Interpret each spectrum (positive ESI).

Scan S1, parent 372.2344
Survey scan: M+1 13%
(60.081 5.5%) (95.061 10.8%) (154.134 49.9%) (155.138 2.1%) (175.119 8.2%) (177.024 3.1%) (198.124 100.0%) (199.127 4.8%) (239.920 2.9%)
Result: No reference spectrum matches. Formula candidates: C15H30N7O4+ (score 0.12, explains 81%). Fragments with one fitting formula: 154.134 C8H16N3+, 95.061 C5H7N2+, 60.081 C3H10N+. Elutes at 1.4 min. CE 30.

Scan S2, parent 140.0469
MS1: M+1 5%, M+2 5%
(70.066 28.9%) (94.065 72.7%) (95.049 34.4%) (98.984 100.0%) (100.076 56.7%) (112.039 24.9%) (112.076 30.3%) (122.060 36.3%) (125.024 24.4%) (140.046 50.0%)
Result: Tentative composition C5H11KNO+. This ion alone may not settle the call. Elutes at 1.4 min. CE 30.

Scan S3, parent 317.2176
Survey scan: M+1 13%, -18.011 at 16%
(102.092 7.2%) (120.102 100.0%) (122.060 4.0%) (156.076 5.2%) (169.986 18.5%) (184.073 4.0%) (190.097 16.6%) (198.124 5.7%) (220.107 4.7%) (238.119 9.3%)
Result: Tentative composition C14H29N4O4+. (p = 0.53). Elutes at 1.4 min. CE 30.
Fragment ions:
m/z 102.092 C5H12NO+
m/z 120.102 C5H14NO2+
m/z 122.060 C7H8NO+
m/z 156.076 C6H10N3O2+
m/z 198.124 C9H16N3O2+

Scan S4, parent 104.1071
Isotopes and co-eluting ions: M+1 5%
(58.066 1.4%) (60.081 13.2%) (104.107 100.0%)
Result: Composition C5H14NO+; not identified further. May be an in-source fragment. (p = 1.00). Elutes at 1.4 min. CE 30.
Fragment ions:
m/z 58.066 C3H8N+ (C2H6O lost)
m/z 60.081 C3H10N+ (C2H4O lost)
m/z 104.107 C5H14NO+ precursor

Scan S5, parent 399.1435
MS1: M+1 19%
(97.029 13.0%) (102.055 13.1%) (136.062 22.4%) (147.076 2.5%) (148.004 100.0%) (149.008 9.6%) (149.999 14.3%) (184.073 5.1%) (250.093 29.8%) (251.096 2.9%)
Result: [M]+ of C15H23N6O5S, probably S-adenosyl-L-methionine, C[S+](CCC(N)C(=O)O)CC1OC(n2cnc3c(N)ncnc32)C(O)C1O. Likely class: 5'-deoxyribonucleosides. (p = 0.80). Elutes at 1.4 min. CE 30.
Ranked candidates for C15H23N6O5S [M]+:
80% S-adenosyl-L-methionine, C[S+](CCC(N)C(=O)O)CC1OC(n2cnc3c(N)ncnc32)C(O)C1O
20% something else
Fragment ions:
m/z 97.029 C5H5O2+
m/z 102.055 C4H8NO2+ from *CCC(N)C(=O)O
m/z 250.093 C10H12N5O3+ from *CC1OC(n2cnc3c(N)ncnc32)C(O)C1O

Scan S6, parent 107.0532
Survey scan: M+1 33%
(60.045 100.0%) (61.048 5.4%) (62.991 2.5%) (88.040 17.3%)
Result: [M+H]+ of C3H7NO3, probably SERINE, NC(CO)C(=O)O. What was isolated is the M+1 isotope of that ion. (p = 0.86). Elutes at 1.4 min. CE 30.

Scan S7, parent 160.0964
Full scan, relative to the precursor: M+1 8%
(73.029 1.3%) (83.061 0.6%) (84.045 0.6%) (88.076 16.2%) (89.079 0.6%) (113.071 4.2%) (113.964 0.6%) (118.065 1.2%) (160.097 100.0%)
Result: C7H14NO3+; most likely C7H13NO3 as [M+H]+. No structure assigned. (p = 0.71). Elutes at 1.4 min. CE 30.
Fragment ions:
m/z 73.029 C3H5O2+ (C4H9NO lost)
m/z 88.076 C4H10NO+ (C3H4O2 lost)
m/z 160.097 C7H14NO3+ precursor

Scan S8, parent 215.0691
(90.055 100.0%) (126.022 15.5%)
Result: Tentative composition C5H15N2O5S+. This ion alone may not settle the call. (p = 0.61). Elutes at 1.5 min. CE 30.
Fragment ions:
m/z 90.055 C3H8NO2+
m/z 126.022 C2H8NO3S+ (C3H7NO2 lost)

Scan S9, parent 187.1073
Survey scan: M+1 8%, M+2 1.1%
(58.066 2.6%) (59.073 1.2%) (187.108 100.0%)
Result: C8H15N2O3+; most likely C8H15N2O3 as [M]+. No structure assigned. (p = 0.84). Elutes at 1.5 min. CE 30.
Ranked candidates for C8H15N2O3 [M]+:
17% C[N+](C)(C)N1C(=O)CCC1C(=O)O (in silico)
83% something else
Fragment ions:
m/z 58.066 C3H8N+
m/z 187.108 C8H15N2O3+ precursor

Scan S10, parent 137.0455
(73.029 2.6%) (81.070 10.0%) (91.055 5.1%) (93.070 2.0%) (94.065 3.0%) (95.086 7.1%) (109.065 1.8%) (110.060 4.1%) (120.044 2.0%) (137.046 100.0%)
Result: Composition C5H5N4O+; not identified further. The spectrum may be mixed. Elutes at 1.5 min. CE 30.

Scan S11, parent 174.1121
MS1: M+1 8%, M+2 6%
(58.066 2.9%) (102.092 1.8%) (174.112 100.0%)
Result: C8H16NO3+; most likely C8H15NO3 as [M+H]+. No structure assigned. (p = 0.77). Elutes at 1.5 min. CE 30.
Fragment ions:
m/z 58.066 C3H8N+
m/z 102.092 C5H12NO+ (C3H4O2 lost)
m/z 174.112 C8H16NO3+ precursor

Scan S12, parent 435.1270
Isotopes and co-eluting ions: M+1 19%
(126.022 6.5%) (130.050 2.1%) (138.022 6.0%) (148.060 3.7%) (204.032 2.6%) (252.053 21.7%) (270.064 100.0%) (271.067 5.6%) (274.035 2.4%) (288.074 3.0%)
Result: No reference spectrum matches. Formula candidates: C15H24N4O9P+ (score 0.83, explains 93%). The first would be C15H23N4O9P as [M+H]+. Assuming C15H24N4O9P+: peaks explained: 270.064 C10H13N3O4P+, 252.053 C10H11N3O3P+. Elutes at 1.5 min. CE 30.

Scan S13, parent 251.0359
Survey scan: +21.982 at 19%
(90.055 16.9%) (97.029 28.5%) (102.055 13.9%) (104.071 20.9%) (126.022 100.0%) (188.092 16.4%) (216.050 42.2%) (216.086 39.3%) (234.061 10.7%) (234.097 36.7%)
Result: Tentative composition C4H15N2O6S2+. This scan alone may not settle the call. Much of the strong signal is not assigned to this ion. Elutes at 1.5 min. CE 30.

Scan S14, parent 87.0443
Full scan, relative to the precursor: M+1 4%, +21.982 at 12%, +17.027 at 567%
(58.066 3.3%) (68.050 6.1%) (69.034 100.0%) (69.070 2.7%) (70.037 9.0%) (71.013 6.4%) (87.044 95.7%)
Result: Tentative composition C4H7O2+. (p = 0.83). Elutes at 1.5 min. CE 30.
Fragment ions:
m/z 69.034 C4H5O+ (H2O lost)
m/z 71.013 C3H3O2+ (CH4 lost)
m/z 87.044 C4H7O2+ precursor

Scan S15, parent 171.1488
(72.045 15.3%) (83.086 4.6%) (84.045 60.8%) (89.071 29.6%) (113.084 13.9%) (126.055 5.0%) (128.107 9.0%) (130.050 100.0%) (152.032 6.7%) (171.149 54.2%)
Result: Tentative composition C9H19N2O+. (p = 0.81). Elutes at 1.5 min. CE 30.
Fragment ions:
m/z 72.045 C3H6NO+ (C6H13N lost)
m/z 83.086 C6H11+ (C3H8N2O lost)
m/z 84.045 C4H6NO+ (C5H13N lost)
m/z 89.071 C3H9N2O+ (C6H10 lost)
m/z 128.107 C7H14NO+ (C2H5N lost)
m/z 171.149 C9H19N2O+ precursor

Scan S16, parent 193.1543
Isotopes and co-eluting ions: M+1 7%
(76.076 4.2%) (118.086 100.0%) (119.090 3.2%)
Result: Tentative composition C8H21N2O3+. This ion alone may not settle the call. (p = 0.79). Elutes at 1.5 min. CE 30.
Fragment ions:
m/z 76.076 C3H10NO+
m/z 118.086 C5H12NO2+ (C3H9NO lost)

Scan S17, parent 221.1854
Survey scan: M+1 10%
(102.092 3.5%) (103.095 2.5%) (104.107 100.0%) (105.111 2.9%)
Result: Tentative composition C10H25N2O3+. This ion alone may not settle the call. (p = 0.78). Elutes at 1.5 min. CE 30.
Fragment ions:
m/z 104.107 C5H14NO+

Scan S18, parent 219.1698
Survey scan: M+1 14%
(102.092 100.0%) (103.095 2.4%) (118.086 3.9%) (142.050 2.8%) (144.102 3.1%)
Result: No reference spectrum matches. Formula candidates: C10H23N2O3+ (score 0.82, explains 76%). Fragments with one fitting formula: 102.092 C5H12NO+. Elutes at 1.5 min. CE 30.

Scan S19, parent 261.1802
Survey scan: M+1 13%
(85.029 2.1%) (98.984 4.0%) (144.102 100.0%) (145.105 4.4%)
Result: Tentative composition C12H25N2O4+. (p = 0.86). Elutes at 1.5 min. CE 30.
Fragment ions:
m/z 144.102 C7H14NO2+

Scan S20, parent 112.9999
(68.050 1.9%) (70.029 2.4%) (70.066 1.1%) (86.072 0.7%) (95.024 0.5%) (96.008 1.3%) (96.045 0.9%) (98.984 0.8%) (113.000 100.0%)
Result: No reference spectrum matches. Formula: undetermined. Elutes at 1.5 min. CE 30.

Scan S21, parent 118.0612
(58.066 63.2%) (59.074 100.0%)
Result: Composition C3H8N3O2+; not identified further. This scan alone may not settle the call. The spectrum may be mixed. Elutes at 1.5 min. CE 30.

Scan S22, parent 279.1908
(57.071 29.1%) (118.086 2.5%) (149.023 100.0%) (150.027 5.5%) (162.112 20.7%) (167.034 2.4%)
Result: Tentative composition C12H27N2O5+. This ion alone may not settle the call. The spectrum may be mixed. Elutes at 1.5 min. CE 30.

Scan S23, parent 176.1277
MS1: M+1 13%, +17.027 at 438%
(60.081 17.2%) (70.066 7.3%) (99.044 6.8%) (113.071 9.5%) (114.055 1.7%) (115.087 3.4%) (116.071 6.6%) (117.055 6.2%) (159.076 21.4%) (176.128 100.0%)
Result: C8H18NO3+; most likely C8H17NO3 as [M+H]+. No structure assigned. (p = 0.80). Elutes at 1.5 min. CE 30.
Fragment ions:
m/z 60.081 C3H10N+
m/z 70.066 C4H8N+
m/z 99.044 C5H7O2+ (C3H11NO lost)
m/z 114.055 C5H8NO2+ (C3H10O lost)
m/z 116.071 C5H10NO2+ (C3H8O lost)
m/z 117.055 C5H9O3+ (C3H9N lost)
m/z 176.128 C8H18NO3+ precursor

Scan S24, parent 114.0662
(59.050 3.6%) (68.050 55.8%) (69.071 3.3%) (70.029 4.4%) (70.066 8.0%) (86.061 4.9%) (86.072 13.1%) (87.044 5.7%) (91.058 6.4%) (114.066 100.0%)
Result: C4H8N3O+; most likely C4H7N3O as [M+H]+. No structure assigned. Elutes at 1.5 min. CE 30.

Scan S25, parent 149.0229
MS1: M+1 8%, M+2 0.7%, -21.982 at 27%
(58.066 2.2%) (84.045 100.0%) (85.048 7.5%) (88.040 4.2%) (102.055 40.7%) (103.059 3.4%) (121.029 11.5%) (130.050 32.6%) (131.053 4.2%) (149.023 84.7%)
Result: Tentative composition C8H5O3+. Much of the strong signal is not assigned to this ion. Elutes at 1.6 min. CE 30.

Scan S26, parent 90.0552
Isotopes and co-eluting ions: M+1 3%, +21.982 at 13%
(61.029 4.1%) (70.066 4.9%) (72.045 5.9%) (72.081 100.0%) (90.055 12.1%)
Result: Composition C3H8NO2+; not identified further. May be an in-source fragment. Much of the strong signal is not assigned to this ion. Elutes at 1.6 min. CE 30.

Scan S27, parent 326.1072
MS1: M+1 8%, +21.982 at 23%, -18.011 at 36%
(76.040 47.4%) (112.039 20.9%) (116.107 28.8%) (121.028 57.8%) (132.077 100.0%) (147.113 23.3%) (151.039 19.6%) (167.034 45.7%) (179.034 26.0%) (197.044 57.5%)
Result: [M+H]+ of C11H19NO10; best candidate, uncertain: N-Glycolylneuraminic acid, O=C(CO)NC1C(O)CC(O)(C(=O)O)OC1C(O)C(O)CO. (p = 0.63). Elutes at 1.6 min. CE 30.
Ranked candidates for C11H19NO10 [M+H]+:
63% N-Glycolylneuraminic acid, O=C(CO)NC1C(O)CC(O)(C(=O)O)OC1C(O)C(O)CO
6% O=C(CO)NC1C(O)CC(O)(C(=O)O)OC(C(O)CO)C1O
5% NC1C(O)CC(OC(=O)CO)(C(=O)O)OC1C(O)C(O)CO
5% O=C(CO)NC1(O)C(O)CC(C(=O)O)OC1C(O)C(O)CO
4% O=C(CO)NC(C(O)CC(=O)C(=O)O)C(O)C(O)C(O)CO
17% something else
Fragment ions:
m/z 76.040 C2H6NO2+
m/z 112.039 C5H6NO2+
m/z 116.107 C6H14NO+
m/z 121.028 C7H5O2+
m/z 151.039 C8H7O3+
m/z 167.034 C8H7O4+
m/z 179.034 C9H7O4+
m/z 197.044 C9H9O5+

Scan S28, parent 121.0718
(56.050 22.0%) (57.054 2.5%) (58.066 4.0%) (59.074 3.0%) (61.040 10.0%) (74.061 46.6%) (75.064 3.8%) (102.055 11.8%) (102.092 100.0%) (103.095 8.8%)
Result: Tentative composition C2H9N4O2+. This spectrum alone may not be enough to confirm it. Elutes at 1.6 min. CE 30.

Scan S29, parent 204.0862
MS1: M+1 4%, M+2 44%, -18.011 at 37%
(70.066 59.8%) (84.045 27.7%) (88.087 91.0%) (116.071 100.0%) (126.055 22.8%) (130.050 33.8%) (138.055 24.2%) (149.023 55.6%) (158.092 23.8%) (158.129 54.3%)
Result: C8H14NO5+; most likely C8H13NO5 as [M+H]+. No structure assigned. (p = 0.82). Elutes at 1.6 min. CE 30.
Fragment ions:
m/z 70.066 C4H8N+
m/z 84.045 C4H6NO+
m/z 116.071 C5H10NO2+ (C3H4O3 lost)
m/z 126.055 C6H8NO2+ (C2H6O3 lost)
m/z 130.050 C5H8NO3+ (C3H6O2 lost)
m/z 138.055 C7H8NO2+ (CH6O3 lost)

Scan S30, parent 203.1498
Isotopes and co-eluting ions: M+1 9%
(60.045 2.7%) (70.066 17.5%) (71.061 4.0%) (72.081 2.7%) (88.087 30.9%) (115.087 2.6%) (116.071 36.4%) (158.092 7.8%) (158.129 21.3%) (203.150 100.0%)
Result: [M+H]+ of C8H18N4O2; best candidate, uncertain: Symmetric dimethylarginine, CN=C(NC)NCCCC(N)C(=O)O. Likely class: Carboxylic acids and derivatives. (p = 0.53). Elutes at 1.6 min. CE 30.
Ranked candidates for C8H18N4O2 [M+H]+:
53% Symmetric dimethylarginine, CN=C(NC)NCCCC(N)C(=O)O
12% N,N-dimethylarginine, [H]N=C(NCCCC(N)C(=O)O)N(C)C
35% something else
Fragment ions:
m/z 60.045 C2H6NO+
m/z 70.066 C4H8N+
m/z 71.061 C3H7N2+
m/z 72.081 C4H10N+
m/z 88.087 C3H10N3+
m/z 115.087 C5H11N2O+ (C3H8N2O lost)
m/z 116.071 C5H10NO2+ (C3H9N3 lost)
m/z 158.092 C6H12N3O2+ (C2H7N lost)
m/z 158.129 C7H16N3O+ (CH3NO lost)
m/z 203.150 C8H19N4O2+ precursor

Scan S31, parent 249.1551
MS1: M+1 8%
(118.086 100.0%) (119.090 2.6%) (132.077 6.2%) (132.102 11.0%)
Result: Tentative composition C9H21N4O4+. (p = 0.56). Elutes at 1.6 min. CE 30.
Fragment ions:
m/z 118.086 C5H12NO2+
m/z 132.077 C4H10N3O2+
m/z 132.102 C6H14NO2+

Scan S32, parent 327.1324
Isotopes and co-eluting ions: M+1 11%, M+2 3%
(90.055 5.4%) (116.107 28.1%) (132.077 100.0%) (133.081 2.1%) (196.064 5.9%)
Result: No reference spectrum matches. Formula candidates: C10H23N4O6S+ (score 0.76, explains 89%). The first would be C10H22N4O6S as [M+H]+. Assuming C10H23N4O6S+: fragments: 196.064 C6H14NO4S+, 132.077 C4H10N3O2+, 116.107 C6H14NO+, 90.055 C3H8NO2+. Elutes at 1.6 min. CE 30.

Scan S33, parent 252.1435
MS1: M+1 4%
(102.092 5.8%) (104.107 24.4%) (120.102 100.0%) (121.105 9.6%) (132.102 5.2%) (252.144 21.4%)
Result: Tentative composition C10H22NO6+. This scan alone may not settle the call. (p = 0.78). Elutes at 1.6 min. CE 30.
Fragment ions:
m/z 102.092 C5H12NO+
m/z 104.107 C5H14NO+
m/z 120.102 C5H14NO2+
m/z 132.102 C6H14NO2+
m/z 252.144 C10H22NO6+ precursor

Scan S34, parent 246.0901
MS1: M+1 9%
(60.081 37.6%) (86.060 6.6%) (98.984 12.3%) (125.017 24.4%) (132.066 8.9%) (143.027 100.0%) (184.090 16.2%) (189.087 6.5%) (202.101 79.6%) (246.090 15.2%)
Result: C9H16N3O3S+; most likely C9H16N3O3S as [M]+. No structure assigned. (p = 0.74). Elutes at 1.6 min. CE 30.
Ranked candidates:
18% C[N+](C)(C)C(C(=O)[O-])C(O)c1c[nH]c(=S)[nH]1 as [M]+
6% C[N+](C)(C)C(Cc1cnc(SO)[nH]1)C(=O)O as [M]+
76% something else
Fragment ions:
m/z 60.081 C3H10N+
m/z 86.060 C4H8NO+
m/z 125.017 C5H5N2S+
m/z 132.066 C5H10NO3+
m/z 143.027 C5H7N2OS+
m/z 184.090 C8H14N3S+ (CH2O3 lost)
m/z 202.101 C8H16N3OS+ (CO2 lost)
m/z 246.090 C9H16N3O3S+ precursor

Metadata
Organism: Mus musculus
Acquired on: Thermo Q Exactive Orbitrap
Study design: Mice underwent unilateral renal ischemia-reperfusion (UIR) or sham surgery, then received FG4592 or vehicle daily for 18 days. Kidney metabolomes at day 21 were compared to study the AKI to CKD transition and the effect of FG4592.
Time: day 21 after surgery
Treatment: unilateral ischemia-reperfusion (UIR)
Method: positive mode
Strain: C57BL/6
Material: kidney
Project: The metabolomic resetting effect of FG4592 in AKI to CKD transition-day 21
